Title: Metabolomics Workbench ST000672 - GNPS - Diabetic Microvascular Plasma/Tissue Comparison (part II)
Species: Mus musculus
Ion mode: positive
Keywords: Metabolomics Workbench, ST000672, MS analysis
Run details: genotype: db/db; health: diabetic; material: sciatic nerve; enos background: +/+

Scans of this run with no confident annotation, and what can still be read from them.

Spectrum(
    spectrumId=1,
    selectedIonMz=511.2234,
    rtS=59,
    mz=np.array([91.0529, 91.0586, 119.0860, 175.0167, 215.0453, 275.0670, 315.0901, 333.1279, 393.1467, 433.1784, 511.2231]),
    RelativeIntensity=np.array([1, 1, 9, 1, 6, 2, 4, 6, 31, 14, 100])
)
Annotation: Precursor loses C6H6 to 433.1784. Small ions: 119.0860 C9H11+.

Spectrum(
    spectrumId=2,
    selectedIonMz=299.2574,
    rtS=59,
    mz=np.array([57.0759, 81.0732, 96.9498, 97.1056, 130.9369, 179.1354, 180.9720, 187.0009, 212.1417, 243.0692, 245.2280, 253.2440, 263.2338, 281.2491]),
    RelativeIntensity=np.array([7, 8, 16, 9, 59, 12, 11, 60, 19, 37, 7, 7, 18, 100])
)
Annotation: Precursor loses H2O to 281.2491. Composition C18H35O3+; not identified further. This scan alone may not settle the call.

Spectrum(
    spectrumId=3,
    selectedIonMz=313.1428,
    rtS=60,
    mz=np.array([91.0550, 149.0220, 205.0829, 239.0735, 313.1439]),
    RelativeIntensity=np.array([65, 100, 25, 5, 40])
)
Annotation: Composition C19H21O4+; not identified further. This scan alone may not settle the call.

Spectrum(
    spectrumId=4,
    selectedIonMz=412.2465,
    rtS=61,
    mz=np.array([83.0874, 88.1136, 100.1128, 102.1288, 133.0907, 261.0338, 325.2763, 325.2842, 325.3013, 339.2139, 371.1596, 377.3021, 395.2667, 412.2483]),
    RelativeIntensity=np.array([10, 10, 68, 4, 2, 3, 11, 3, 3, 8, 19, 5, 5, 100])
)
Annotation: Small ions: 102.1288 C6H16N+, 100.1128 C6H14N+.

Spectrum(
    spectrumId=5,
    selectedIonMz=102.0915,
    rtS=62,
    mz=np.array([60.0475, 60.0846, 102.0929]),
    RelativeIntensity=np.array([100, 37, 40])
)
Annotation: Ion formula probably C5H12NO+.

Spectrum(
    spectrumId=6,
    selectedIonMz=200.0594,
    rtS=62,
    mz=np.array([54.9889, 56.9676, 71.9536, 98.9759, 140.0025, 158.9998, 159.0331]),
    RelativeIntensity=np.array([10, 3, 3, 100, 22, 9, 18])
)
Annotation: Probably not a sample metabolite as such: calcium adduct ion, CaC7H14NO3+.

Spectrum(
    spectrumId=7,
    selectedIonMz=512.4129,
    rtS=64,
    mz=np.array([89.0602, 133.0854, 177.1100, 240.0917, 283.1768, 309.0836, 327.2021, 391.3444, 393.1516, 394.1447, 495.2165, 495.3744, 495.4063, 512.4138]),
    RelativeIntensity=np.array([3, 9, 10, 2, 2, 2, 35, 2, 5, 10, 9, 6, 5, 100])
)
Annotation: Ion C26H58NO8+, likely [M+NH4]+ of C26H54O8; structure open.

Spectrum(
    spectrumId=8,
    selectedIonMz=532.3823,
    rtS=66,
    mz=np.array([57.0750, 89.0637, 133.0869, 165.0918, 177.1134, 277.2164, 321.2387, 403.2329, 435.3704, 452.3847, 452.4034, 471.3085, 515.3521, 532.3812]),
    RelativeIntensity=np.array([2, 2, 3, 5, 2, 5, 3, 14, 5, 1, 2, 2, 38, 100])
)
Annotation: Composition C28H54NO8+; not identified further. This scan alone may not settle the call.

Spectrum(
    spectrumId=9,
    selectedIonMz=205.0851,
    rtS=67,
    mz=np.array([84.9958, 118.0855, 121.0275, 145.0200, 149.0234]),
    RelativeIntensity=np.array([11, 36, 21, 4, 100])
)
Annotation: Precursor loses C4H8 to 149.0234. Composition C12H13O3+; not identified further.
Ranked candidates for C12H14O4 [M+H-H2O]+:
  Diethyl phthalate, CCOC(=O)c1ccccc1C(=O)OCC, p=27%
  other, p=73%

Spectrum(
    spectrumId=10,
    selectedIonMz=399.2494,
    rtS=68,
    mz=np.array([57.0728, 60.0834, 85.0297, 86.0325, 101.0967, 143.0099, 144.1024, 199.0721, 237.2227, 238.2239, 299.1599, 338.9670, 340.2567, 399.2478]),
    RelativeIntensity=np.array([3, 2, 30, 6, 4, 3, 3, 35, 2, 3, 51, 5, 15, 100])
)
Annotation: Composition C18H40O7P+; not identified further. This scan alone may not settle the call.

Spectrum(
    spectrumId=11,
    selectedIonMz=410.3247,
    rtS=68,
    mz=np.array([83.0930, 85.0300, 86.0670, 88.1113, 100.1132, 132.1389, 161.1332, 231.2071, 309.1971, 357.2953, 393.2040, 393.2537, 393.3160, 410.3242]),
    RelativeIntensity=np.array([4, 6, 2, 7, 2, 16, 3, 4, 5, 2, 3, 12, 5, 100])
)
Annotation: Ion formula probably C24H44NO4+. This scan alone may not settle the call.

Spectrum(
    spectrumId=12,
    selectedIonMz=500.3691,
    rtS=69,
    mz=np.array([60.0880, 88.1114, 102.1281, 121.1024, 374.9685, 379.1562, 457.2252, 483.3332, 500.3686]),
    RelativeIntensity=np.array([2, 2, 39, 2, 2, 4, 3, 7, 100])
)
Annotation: Small ions: 102.1281 C6H16N+, 88.1114 C5H14N+.

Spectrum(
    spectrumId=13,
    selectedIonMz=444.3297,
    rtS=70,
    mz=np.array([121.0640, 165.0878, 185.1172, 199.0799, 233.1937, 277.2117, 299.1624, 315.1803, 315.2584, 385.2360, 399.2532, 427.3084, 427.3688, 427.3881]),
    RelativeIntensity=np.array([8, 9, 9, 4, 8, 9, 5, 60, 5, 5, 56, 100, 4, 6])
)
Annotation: Likely CC(C)(C)CC(C)(C)c1ccc(OCCOCCOCCOCCOCCO)cc1 (C24H42O6, [M+NH4]+). Class: Benzene and substituted derivatives. This scan alone may not settle the call.
Ranked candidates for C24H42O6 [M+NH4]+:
  CC(C)(C)CC(C)(C)c1ccc(OCCOCCOCCOCCOCCO)cc1, p=71%
  other, p=29%

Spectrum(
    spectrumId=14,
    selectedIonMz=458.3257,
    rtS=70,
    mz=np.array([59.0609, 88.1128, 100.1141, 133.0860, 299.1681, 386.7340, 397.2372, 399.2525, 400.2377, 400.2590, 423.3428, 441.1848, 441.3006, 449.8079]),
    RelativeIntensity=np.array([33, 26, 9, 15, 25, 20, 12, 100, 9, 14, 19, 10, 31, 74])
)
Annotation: Precursor loses NH3 to 441.3006, C3H9N to 399.2525. Ion formula probably C28H44NO4+.

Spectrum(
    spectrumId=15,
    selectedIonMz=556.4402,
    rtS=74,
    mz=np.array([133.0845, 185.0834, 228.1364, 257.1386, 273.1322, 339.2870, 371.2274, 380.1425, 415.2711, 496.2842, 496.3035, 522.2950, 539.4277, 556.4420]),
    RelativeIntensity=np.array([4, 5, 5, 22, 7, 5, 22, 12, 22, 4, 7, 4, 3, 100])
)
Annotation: Ion C28H62NO9+, likely [M+NH4]+ of C28H58O9; structure open.
